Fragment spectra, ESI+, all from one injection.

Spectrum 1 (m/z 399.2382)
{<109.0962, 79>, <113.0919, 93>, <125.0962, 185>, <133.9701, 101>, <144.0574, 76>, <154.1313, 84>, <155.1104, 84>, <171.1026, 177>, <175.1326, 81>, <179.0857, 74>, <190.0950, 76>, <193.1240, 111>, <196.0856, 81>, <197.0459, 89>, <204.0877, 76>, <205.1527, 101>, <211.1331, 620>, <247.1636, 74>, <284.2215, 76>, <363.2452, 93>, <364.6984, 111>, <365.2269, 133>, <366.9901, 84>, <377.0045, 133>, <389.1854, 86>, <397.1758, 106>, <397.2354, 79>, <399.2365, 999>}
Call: Best ion formula, uncertain: C21H35O7+. This scan alone may not settle the call. Eluted at 4.4 min.

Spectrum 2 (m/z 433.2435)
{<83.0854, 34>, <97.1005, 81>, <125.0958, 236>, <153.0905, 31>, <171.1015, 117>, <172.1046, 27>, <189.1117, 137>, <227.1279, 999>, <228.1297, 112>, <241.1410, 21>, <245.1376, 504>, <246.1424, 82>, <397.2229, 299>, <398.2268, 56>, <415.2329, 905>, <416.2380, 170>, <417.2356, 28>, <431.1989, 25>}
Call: Ion formula C21H37O9+; adduct and structure open. Eluted at 4.2 min.

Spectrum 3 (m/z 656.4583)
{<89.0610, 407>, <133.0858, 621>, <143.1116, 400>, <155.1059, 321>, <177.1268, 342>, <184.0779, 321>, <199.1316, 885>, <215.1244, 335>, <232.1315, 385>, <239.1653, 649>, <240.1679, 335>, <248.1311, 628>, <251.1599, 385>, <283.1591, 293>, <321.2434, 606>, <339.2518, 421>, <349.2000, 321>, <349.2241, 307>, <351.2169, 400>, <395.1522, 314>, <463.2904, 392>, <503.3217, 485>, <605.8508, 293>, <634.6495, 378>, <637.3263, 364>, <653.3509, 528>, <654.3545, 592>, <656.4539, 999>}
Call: Best ion formula, uncertain: C32H66NO12+. This spectrum alone may not be enough to confirm it. Eluted at 4.3 min.

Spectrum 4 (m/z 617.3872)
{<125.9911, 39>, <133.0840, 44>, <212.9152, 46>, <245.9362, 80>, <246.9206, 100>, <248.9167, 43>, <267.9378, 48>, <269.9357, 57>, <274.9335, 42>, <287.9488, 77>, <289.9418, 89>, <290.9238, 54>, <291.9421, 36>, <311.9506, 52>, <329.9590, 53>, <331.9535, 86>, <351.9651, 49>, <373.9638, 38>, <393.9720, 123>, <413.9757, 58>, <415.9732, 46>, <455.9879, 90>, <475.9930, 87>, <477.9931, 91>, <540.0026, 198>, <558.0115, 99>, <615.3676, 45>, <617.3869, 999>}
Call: Best ion formula, uncertain: C30H58NaO11+. This scan alone may not settle the call. Eluted at 4.3 min.

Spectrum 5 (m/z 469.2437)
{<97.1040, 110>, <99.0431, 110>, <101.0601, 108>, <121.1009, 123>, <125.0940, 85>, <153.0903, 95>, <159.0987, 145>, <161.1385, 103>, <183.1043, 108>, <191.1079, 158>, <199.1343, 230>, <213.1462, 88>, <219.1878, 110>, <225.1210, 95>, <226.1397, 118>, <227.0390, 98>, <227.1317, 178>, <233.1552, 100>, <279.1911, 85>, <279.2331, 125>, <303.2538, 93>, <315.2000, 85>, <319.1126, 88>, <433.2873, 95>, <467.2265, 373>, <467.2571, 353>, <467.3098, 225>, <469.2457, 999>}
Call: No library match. Formula: undetermined. Small ions: 161.1385 C6H17N4O+, 153.0903 C9H13O2+, 121.1009 C9H13+. Eluted at 4.3 min.

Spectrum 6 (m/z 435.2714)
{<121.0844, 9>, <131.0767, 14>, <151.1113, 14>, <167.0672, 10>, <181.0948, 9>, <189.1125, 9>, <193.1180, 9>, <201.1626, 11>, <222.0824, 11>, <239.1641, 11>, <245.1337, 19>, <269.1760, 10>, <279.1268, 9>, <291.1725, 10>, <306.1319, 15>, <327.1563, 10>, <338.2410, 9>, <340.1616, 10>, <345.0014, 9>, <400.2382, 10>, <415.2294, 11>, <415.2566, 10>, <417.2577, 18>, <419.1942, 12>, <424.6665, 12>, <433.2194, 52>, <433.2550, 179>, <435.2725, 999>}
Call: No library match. Formula: undetermined. Small ions: 151.1113 C10H15O+. Eluted at 4.4 min.

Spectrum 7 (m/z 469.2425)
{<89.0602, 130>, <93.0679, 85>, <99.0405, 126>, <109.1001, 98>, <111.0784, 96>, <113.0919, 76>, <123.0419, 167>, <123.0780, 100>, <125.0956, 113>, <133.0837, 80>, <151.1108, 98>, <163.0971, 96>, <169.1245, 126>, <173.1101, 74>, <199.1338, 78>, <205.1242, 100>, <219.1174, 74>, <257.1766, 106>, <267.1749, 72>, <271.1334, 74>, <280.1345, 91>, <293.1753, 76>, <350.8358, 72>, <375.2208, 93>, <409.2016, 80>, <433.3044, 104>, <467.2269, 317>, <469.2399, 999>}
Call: Best ion formula, uncertain: C23H34N4NaO5+. This ion alone may not settle the call. Confidence 0.67. Eluted at 4.4 min.
Peak assignments: m/z 469.2399 C23H34N4NaO5+ precursor; m/z 293.1753 C18H21N4+; m/z 257.1766 C17H23NO+•; m/z 199.1338 C14H17N+•; m/z 163.0971 C8H11N4+; m/z 151.1108 C10H15O+; m/z 125.0956 C8H13O+; m/z 123.0780 C6H12NaO+; m/z 123.0419 C5H8NaO2+; m/z 109.1001 C8H13+; m/z 99.0405 C3H8NaO2+

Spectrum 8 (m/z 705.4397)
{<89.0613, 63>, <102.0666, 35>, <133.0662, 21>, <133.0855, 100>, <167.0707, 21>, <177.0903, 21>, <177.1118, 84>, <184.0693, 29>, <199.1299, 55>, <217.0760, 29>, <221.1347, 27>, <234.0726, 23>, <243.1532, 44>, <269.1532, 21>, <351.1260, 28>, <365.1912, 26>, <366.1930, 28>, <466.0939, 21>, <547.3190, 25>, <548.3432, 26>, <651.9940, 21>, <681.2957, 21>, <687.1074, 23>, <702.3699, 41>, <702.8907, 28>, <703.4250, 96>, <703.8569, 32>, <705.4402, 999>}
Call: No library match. Formula: undetermined. Small ions: 133.0855 C6H13O3+. Often a marker: 133.0855 (polyethylene glycol unit); isomers are possible. Eluted at 4.3 min.

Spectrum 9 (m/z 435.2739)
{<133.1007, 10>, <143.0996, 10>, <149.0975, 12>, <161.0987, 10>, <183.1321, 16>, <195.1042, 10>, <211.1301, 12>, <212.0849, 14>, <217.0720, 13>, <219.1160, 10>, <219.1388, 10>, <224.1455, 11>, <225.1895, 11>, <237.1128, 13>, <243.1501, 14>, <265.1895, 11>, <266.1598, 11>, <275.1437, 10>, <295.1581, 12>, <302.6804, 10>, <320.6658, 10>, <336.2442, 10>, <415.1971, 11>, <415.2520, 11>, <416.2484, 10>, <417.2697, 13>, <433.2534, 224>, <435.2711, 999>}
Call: Best ion formula, uncertain: C25H39O6+. This scan alone may not settle the call. Eluted at 4.4 min.

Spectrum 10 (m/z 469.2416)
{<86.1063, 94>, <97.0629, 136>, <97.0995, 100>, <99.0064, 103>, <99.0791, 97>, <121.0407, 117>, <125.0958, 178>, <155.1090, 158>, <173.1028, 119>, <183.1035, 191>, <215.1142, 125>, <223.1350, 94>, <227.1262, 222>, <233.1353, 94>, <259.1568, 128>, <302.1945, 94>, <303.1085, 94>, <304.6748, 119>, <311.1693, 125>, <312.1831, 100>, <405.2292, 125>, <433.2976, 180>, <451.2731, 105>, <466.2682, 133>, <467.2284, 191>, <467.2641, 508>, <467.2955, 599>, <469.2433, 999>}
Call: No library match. Formula: undetermined. Small ions: 173.1028 C6H13N4O2+, 125.0958 C8H13O+. Eluted at 4.4 min.

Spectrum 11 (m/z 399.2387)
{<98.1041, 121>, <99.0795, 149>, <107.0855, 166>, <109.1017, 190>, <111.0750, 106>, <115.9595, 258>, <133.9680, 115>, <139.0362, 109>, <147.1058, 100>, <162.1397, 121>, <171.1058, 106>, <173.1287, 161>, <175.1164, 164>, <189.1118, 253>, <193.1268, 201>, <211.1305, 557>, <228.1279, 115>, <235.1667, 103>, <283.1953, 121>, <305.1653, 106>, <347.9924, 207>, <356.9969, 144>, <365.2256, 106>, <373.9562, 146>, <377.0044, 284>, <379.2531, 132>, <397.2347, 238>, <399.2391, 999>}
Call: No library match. Formula: undetermined. Small ions: 107.0855 C8H11+, 99.0795 C6H11O+. Eluted at 4.4 min.

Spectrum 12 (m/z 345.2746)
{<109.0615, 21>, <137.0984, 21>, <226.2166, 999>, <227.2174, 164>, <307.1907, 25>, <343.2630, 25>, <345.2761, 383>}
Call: Best ion formula, uncertain: C18H37N2O4+. This scan alone may not settle the call. Confidence 0.73. Eluted at 4.5 min.
Chance of each structure for C18H36N2O4 [M+H]+: CCCCCCCCCCCC(=O)NCCN(CCO)CC(=O)O, p=30%; other, p=70%
Peak assignments: m/z 345.2761 C18H37N2O4+ precursor; m/z 226.2166 C14H28NO+

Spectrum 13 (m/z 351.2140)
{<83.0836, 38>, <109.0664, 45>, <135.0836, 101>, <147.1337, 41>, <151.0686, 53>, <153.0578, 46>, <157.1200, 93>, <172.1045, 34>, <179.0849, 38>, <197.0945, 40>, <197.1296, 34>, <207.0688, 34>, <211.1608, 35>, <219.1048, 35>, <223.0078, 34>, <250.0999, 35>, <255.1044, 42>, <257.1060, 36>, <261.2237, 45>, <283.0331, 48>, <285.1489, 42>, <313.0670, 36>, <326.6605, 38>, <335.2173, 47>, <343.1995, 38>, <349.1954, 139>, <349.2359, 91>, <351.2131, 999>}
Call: Best ion formula, uncertain: C18H32NaO5+. This scan alone may not settle the call. Eluted at 4.3 min.

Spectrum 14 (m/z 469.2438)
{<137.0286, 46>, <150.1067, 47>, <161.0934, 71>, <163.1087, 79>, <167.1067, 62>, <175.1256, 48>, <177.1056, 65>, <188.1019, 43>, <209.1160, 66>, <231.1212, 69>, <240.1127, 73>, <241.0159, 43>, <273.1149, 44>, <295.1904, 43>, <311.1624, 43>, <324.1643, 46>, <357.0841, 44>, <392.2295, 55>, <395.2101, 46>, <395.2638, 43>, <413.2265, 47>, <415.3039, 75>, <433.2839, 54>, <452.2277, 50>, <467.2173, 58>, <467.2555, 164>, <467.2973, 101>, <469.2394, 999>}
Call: Best ion formula, uncertain: C23H34N4NaO5+. This ion alone may not settle the call. Eluted at 4.4 min.

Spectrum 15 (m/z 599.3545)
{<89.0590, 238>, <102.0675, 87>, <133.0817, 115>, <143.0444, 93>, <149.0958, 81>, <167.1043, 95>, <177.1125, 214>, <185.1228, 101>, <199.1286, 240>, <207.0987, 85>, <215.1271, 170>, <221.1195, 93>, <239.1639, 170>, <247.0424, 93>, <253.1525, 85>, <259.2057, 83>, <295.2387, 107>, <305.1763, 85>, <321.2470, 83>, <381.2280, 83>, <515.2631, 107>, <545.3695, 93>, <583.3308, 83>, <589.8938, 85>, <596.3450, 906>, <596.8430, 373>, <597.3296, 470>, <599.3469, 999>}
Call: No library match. Formula: undetermined. Small ions: 149.0958 C10H13O+, 143.0444 C5H7N2O3+, 89.0590 C4H9O2+. Often a marker: 89.0590 (polyethylene glycol unit); isomers are possible. Eluted at 4.4 min.

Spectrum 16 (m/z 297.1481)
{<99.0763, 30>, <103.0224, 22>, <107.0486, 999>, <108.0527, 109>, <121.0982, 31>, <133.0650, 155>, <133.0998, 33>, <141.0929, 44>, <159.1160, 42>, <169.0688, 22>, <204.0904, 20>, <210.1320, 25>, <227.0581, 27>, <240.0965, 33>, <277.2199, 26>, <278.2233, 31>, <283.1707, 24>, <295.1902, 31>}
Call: Ion formula C19H21O3+; adduct and structure open. This scan alone may not settle the call. Confidence 0.97. Eluted at 4.2 min.
Chance of each structure for C19H20O3 [M+H]+: Platyphyllenone, O=C(C=CCCc1ccc(O)cc1)CCc1ccc(O)cc1, p=18%; other, p=82%
Peak assignments: m/z 159.1160 C12H15+; m/z 133.0650 C9H9O+; m/z 107.0486 C7H7O+

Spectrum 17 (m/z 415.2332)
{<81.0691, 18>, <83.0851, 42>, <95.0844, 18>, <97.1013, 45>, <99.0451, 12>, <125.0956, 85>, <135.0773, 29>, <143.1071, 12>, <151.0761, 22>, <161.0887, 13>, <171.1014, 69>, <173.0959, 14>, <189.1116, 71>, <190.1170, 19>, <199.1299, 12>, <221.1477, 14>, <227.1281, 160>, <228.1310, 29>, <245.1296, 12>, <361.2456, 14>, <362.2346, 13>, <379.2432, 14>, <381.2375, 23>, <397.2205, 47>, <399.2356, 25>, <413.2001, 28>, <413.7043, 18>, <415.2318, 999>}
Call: Best ion formula, uncertain: C21H35O8+. This ion alone may not settle the call. Confidence 0.69. Eluted at 4.2 min.
Peak assignments: m/z 415.2318 C21H35O8+ precursor; m/z 397.2205 C21H33O7+; m/z 189.1116 C9H17O4+; m/z 173.0959 C12H13O+; m/z 171.1014 C9H15O3+; m/z 125.0956 C8H13O+; m/z 97.1013 C7H13+; m/z 95.0844 C7H11+; m/z 83.0851 C6H11+; m/z 81.0691 C6H9+

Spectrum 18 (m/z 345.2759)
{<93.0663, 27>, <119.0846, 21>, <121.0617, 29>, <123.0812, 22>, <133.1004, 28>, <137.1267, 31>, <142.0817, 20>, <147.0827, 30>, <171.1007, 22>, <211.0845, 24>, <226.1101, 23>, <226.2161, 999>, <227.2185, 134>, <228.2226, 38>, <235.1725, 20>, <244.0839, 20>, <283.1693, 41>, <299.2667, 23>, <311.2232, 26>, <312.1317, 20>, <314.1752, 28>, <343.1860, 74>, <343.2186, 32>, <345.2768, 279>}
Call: Best ion formula, uncertain: C18H37N2O4+. This scan alone may not settle the call. Confidence 0.66. Eluted at 4.4 min.
Chance of each structure for C18H36N2O4 [M+H]+: CCCCCCCCCCCC(=O)NCCN(CCO)CC(=O)O, p=32%; other, p=68%
Peak assignments: m/z 345.2768 C18H37N2O4+ precursor; m/z 226.2161 C14H28NO+

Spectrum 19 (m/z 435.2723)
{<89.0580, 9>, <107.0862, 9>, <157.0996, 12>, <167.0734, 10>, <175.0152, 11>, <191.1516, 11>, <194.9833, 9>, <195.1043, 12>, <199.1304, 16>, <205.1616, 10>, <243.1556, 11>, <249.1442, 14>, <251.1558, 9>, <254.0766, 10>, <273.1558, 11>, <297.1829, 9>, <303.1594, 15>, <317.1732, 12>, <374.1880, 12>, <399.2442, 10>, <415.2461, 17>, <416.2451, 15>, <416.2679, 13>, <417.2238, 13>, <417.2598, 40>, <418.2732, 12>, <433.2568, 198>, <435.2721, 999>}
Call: Best ion formula, uncertain: C23H40NaO6+. This scan alone may not settle the call. Eluted at 4.3 min.
